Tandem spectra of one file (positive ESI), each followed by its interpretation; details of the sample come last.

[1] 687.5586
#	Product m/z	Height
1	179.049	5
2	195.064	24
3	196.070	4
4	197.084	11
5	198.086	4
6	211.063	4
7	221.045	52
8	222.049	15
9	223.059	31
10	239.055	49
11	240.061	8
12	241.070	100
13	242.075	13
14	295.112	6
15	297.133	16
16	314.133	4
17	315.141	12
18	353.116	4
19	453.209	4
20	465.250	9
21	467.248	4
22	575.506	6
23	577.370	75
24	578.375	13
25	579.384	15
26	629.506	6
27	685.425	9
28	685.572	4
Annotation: Ion formula probably C39H76NO8+. What was isolated is the M+1 isotope of that ion. tR 11.0 min.

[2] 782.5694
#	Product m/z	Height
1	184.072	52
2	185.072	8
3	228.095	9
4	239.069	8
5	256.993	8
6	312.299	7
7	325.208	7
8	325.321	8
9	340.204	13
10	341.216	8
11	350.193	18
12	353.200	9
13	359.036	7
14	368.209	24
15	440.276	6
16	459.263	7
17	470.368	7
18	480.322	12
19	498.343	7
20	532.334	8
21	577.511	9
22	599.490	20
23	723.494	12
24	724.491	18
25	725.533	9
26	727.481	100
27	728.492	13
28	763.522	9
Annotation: Precursor loses C3H9N to 723.494. Ion formula probably C42H82NNaO8P+. This ion alone may not settle the call. tR 11.3 min.

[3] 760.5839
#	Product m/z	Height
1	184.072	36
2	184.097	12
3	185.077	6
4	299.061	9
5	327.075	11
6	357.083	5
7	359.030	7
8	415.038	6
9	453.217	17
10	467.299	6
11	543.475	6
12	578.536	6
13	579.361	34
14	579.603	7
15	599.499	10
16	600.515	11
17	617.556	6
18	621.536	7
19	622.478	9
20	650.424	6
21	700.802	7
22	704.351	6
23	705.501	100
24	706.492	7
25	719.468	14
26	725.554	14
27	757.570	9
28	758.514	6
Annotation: Assigned ions: 622.478 C33H69NO7P+, 621.536 C39H74O3P+, 184.097 C9H14NO3+. Ion formula C42H83NO8P+; adduct and structure open. Some main peaks are unassigned, so the spectrum may be mixed. tR 11.3 min.

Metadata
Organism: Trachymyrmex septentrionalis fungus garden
MS platform: maXis
Method: C18 reversed phase, ESI, maXis Q-TOF
Extract: dichloromethane/methanol
Material: fungus garden
Study: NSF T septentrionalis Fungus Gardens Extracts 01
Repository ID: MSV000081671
